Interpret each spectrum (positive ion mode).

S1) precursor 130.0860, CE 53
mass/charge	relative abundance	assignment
57.070	576	C4H9+
67.938	463
84.081	999	C5H10N+
88.040	816	C3H6NO2+
98.902	401
120.153	444
Result: Ion C6H12NO2+, likely [M+H]+ of C6H11NO2; structure open. Likely class: Carboxylic acids and derivatives. Observed at 29 s.

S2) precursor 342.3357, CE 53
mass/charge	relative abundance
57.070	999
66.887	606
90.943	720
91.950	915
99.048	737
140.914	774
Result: Best ion formula, uncertain: C21H44NO2+. Some main peaks are unassigned, so the spectrum may be mixed. Observed at 35 s.

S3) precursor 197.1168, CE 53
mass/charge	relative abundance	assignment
67.054	172	C5H7+
103.869	174
111.045	175	C6H7O2+
115.042	207
153.055	500	C8H9O3+
197.117	999	C11H17O3+ (precursor)
Result: Best ion formula, uncertain: C11H17O3+. Observed at 43 s.
Chance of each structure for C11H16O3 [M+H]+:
- 0.35 4-hydroxymucidone, CCc1cc(O)c(CC(C)C)c(=O)o1
- 0.08 CCc1c(O)oc(C(C)CC)cc1=O
- 0.06 4-hydroxy-5-methyl-6-pentan-2-ylpyran-2-one, CCCC(C)c1oc(=O)cc(O)c1C
- 0.51 not listed

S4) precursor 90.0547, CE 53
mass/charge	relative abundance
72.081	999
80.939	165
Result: Ion formula C3H8NO2+; adduct and structure open. This scan alone may not settle the call. Some main peaks are unassigned, so the spectrum may be mixed. Observed at 50 s.

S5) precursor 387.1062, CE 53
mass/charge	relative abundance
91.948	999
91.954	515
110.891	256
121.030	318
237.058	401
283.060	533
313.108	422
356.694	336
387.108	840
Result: Best ion formula, uncertain: C20H19O8+. This scan alone may not settle the call. Some main peaks are unassigned, so the spectrum may be mixed. Observed at 50 s.

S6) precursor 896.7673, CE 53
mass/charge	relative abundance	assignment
65.039	151	C5H5+
67.055	999	C5H7+
79.054	474	C6H7+
81.070	484	C6H9+
91.054	355	C7H7+
93.070	169	C7H9+
95.049	188	C6H7O+
95.086	162	C7H11+
105.070	113	C8H9+
896.771	469	C57H102NO6+ (precursor)
Result: Ion C57H102NO6+, likely [M+NH4]+ of C57H98O6; structure open. Likely class: Glycerolipids. Observed at 50 s.

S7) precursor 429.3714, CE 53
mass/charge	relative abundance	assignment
55.055	269	C4H7+
57.070	404	C4H9+
67.055	443	C5H7+
79.054	384	C6H7+
81.070	240	C6H9+
91.054	683	C7H7+
105.070	291	C8H9+
121.065	435	C8H9O+
165.091	999	C10H13O2+
166.095	276
Result: Ion formula C29H49O2+; adduct and structure open. This scan alone may not settle the call. Observed at 53 s.
Chance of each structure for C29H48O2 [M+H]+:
- 0.32 Cc1c(C)c2c(c(C)c1O)C=CC(C)(CCCC(C)CCCC(C)CCCC(C)C)O2
- 0.09 CC(=CCC1=C(C)C(=O)C(C)=C(C)C1=O)CCCC(C)CCCC(C)CCCC(C)C
- 0.59 not listed

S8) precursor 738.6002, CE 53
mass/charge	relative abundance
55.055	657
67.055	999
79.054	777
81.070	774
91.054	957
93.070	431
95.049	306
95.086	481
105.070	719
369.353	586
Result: Formula candidates: C47H80NO5+ (score 0.58, explains 100%); C40H85NO8P+ (score 0.29, explains 100%). The first would be C47H76O5 as [M+NH4]+. If C47H80NO5+: fragments: 369.353 C27H45+, 105.070 C8H9+, 95.086 C7H11+, 95.049 C6H7O+, 93.070 C7H9+, 91.054 C7H7+, 81.070 C6H9+, 79.054 C6H7+, 67.055 C5H7+, 55.055 C4H7+. Observed at 56 s.

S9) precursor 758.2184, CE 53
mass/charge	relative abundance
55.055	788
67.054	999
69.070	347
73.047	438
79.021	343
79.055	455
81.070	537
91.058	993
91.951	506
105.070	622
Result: Unknown. Observed at 56 s.

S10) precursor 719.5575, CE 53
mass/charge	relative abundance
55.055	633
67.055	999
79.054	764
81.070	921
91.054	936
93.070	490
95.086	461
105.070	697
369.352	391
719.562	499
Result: Formula candidates: C40H80O8P+ (score 0.66, explains 100%); C47H75O5+ (score 0.20, explains 100%); C42H75N2O7+ (score 0.09, explains 100%). The first would be C40H79O8P as [M+H]+. If C40H80O8P+: main product ions: 369.352 C27H45+, 105.070 C8H9+, 95.086 C7H11+, 93.070 C7H9+, 91.054 C7H7+, 81.070 C6H9+, 79.054 C6H7+, 67.055 C5H7+, 55.055 C4H7+. Observed at 57 s.

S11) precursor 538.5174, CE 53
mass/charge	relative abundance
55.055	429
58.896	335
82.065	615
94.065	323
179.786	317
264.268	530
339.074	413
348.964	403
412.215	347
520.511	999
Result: A weak lead: Cer 34:1;O2, C34H67NO3, [M+H]+. Observed at 60 s.

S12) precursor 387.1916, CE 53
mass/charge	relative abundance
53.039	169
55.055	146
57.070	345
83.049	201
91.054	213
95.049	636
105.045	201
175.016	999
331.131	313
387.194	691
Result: Formula candidates: C13H33N4O5P2+ (score 0.10, explains 100%). Neutral losses: C4H8 to 331.131. Observed at 60 s.

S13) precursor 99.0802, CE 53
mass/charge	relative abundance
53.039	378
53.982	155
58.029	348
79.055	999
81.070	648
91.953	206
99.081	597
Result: Ion C6H11O+, likely [M+H]+ of C6H10O; structure open. Observed at 60 s.

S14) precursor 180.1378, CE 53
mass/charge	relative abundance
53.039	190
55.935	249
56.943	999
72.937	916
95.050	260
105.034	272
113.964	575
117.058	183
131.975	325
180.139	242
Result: Ion formula C11H18NO+; adduct and structure open. This scan alone may not settle the call. Some main peaks are unassigned, so the spectrum may be mixed. The spectrum may be mixed. Observed at 63 s.

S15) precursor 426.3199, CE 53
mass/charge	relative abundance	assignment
55.055	480	C4H7+
79.054	574	C6H7+
81.070	375	C6H9+
91.054	999	C7H7+
105.070	611	C8H9+
107.086	374	C8H11+
119.086	399	C9H11+
355.262	538
373.274	640	C24H37O3+
426.322	517	C24H44NO5+ (precursor)
Result: Likely cholic acid, CC(CCC(=O)O)C1CCC2C3C(O)CC4CC(O)CCC4(C)C3CC(O)C12C or a close isomer (C24H40O5, [M+NH4]+). Likely class: Steroids and steroid derivatives. Observed at 63 s.
Chance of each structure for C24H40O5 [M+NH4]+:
- 0.07 cholic acid, CC(CCC(=O)O)C1CCC2C3C(O)CC4CC(O)CCC4(C)C3CC(O)C12C
- 0.05 avicholic acid, CC(CCC(=O)O)C1C(O)CC2C3C(O)CC4CC(O)CCC4(C)C3CCC21C
- 0.04 6a,12a-Dihydroxylithocholic acid, CC(CCC(=O)O)C1CCC2C3CC(O)C4CC(O)CCC4(C)C3CC(O)C12C
- 0.84 not listed

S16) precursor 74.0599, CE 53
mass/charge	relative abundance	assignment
51.748	81
53.595	89
56.050	561	C3H6N+
57.034	356	C3H5O+
58.065	203
60.875	101
74.060	999	C3H8NO+ (precursor)
Result: Ion C3H8NO+, likely [M+H]+ of C3H7NO; structure open. Observed at 63 s.
Chance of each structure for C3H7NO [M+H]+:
- 0.30 Aminoacetone, CC(=O)CN
- 0.22 Propanamide, CCC(N)=O
- 0.08 Oxazolidine, C1COCN1
- 0.08 Isoxazolidine, C1CNOC1
- 0.05 3-Aminopropanal, NCCC=O
- 0.27 not listed

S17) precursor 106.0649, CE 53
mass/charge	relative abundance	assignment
51.023	13	C4H3+
53.039	40	C4H5+
65.039	11	C5H5+
67.042	20
77.039	15	C6H5+
79.054	175	C6H7+
80.050	14	C5H6N+
95.049	127
96.045	32
106.065	999	C7H8N+ (precursor)
Result: Ion C7H8N+, likely [M+H]+ of C7H7N; structure open. Observed at 63 s.

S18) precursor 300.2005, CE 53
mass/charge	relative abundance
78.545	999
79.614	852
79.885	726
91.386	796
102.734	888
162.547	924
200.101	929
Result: Best ion formula, uncertain: C12H30NO7+. This scan alone may not settle the call. Some main peaks are unassigned, so the spectrum may be mixed. Observed at 66 s.

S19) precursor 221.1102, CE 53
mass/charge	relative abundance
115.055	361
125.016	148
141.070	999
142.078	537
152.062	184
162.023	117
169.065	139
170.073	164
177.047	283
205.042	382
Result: Unknown. Observed at 70 s.

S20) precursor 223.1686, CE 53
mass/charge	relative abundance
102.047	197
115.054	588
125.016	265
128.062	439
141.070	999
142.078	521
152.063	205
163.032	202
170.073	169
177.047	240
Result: Best ion formula, uncertain: C14H23O2+. Some main peaks are unassigned, so the spectrum may be mixed. The spectrum may be mixed. Observed at 73 s.

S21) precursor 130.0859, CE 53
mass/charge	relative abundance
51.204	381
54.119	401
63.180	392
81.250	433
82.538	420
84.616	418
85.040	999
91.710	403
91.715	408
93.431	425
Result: Ion formula C6H12NO2+; adduct and structure open. This scan alone may not settle the call. Some main peaks are unassigned, so the spectrum may be mixed. Observed at 77 s.

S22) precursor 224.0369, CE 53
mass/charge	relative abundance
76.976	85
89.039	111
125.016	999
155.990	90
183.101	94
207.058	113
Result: Best ion formula, uncertain: C10H10NO3S+. This scan alone may not settle the call. Some main peaks are unassigned, so the spectrum may be mixed. The spectrum may be mixed. Observed at 80 s.

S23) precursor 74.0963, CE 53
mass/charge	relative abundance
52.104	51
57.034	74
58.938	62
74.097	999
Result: Ion formula C4H12N+; adduct and structure open. This scan alone may not settle the call. Observed at 80 s.

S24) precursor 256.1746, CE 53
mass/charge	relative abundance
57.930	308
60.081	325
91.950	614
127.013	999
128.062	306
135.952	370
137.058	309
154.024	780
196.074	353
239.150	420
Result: Best ion formula, uncertain: C10H26NO6+. This scan alone may not settle the call. Observed at 90 s.

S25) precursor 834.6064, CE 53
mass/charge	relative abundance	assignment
67.055	460	C5H7+
79.054	519	C6H7+
81.070	419	C6H9+
91.054	886	C7H7+
93.070	378	C7H9+
105.070	999	C8H9+
119.086	435	C9H11+
145.101	369	C11H13+
355.264	606	C24H35O2+
817.585	659	C48H81O10+
Result: Likely cholic acid, CC(CCC(=O)O)C1CCC2C3C(O)CC4CC(O)CCC4(C)C3CC(O)C12C or a close isomer (C24H40O5, [2M+NH4]+). This ion alone may not settle the call. Observed at 96 s.

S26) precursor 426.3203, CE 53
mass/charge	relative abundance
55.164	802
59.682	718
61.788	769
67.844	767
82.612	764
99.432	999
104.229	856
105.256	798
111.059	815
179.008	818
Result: Ion formula C24H44NO5+; adduct and structure open. This scan alone may not settle the call. Some main peaks are unassigned, so the spectrum may be mixed. Observed at 99 s.

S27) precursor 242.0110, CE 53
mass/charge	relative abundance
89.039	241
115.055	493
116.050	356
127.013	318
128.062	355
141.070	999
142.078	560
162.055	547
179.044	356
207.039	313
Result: Ion formula C9H8NO5S+; adduct and structure open. This scan alone may not settle the call. Some main peaks are unassigned, so the spectrum may be mixed. The spectrum may be mixed. Observed at 100 s.

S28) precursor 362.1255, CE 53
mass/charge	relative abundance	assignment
55.055	113	C4H7+
67.055	441	C5H7+
79.054	185	C6H7+
95.086	310	C7H11+
105.070	119	C8H9+
123.081	259	C8H11O+
151.076	999	C9H11O2+
231.033	329	C9H11O5S+
327.091	136	C15H19O6S+
345.101	538	C15H21O7S+
Result: Tentatively gamma-CEHC sulfate, Cc1c(OS(=O)(=O)O)cc2c(c1C)OC(C)(CCC(=O)O)CC2 (C15H20O7S, [M+NH4]+). Observed at 100 s.
Chance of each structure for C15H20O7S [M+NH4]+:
- 0.54 gamma-CEHC sulfate, Cc1c(OS(=O)(=O)O)cc2c(c1C)OC(C)(CCC(=O)O)CC2
- 0.46 not listed

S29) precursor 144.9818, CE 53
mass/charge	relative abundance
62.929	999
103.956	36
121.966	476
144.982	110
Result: Likely inorganic or metal-containing ion. Observed at 100 s.

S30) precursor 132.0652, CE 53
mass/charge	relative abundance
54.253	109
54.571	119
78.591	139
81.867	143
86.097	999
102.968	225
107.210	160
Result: Best ion formula, uncertain: C5H10NO3+. Some main peaks are unassigned, so the spectrum may be mixed. Observed at 100 s.

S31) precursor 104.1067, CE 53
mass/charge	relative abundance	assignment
55.079	24
58.066	353	C3H8N+
59.922	25
60.081	242	C3H10N+
62.060	248	C2H8NO+
69.046	26
86.060	60
104.107	999	C5H14NO+ (precursor)
Result: Likely Choline, C[N+](C)(C)CCO or a close isomer (C5H14NO, [M]+). Likely class: Organonitrogen compounds. Observed at 100 s.
Chance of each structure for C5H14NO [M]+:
- 0.46 Choline, C[N+](C)(C)CCO
- 0.54 not listed

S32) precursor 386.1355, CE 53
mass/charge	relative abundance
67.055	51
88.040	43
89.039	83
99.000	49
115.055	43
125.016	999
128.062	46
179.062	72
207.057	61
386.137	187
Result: Formula candidates: C17H25NO7P+ (score 0.69, explains 97%); C18H25ClNO6+ (score 0.31, explains 97%). The first would be C17H24NO7P as [M+H]+. If C17H25NO7P+: fragments: 115.055 C9H7+, 89.039 C7H5+, 88.040 C3H6NO2+, 67.055 C5H7+. Observed at 103 s.

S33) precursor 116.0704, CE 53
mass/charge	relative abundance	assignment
60.045	26
70.065	999	C4H8N+
71.013	236	C3H3O2+
88.040	149	C3H6NO2+
116.071	190	C5H10NO2+ (precursor)
Result: Ion C5H10NO2+, likely [M+H]+ of C5H9NO2; structure open. Likely class: Carboxylic acids and derivatives. Observed at 103 s.
Chance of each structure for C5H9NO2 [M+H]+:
- 0.41 Proline, O=C(O)C1CCCN1
- 0.59 not listed

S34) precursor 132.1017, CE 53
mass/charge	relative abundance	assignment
82.118	180
86.097	999	C5H12N+
91.055	196
122.025	171
Result: Ion C6H14NO2+, likely [M+H]+ of C6H13NO2; structure open. Likely class: Carboxylic acids and derivatives. Observed at 103 s.
Chance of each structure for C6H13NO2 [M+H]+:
- 0.34 Leucine, CC(C)CC(N)C(=O)O
- 0.04 Isoleucine, CCC(C)C(N)C(=O)O
- 0.62 not listed

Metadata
Source: Rattus norvegicus
Instrument: Thermo Q Exactive Orbitrap
Material: serum
Dose: 15 mg/kg/day
Health: control (group housed)
Time: 3 weeks treatment
Treatment: fluoxetine
Sample: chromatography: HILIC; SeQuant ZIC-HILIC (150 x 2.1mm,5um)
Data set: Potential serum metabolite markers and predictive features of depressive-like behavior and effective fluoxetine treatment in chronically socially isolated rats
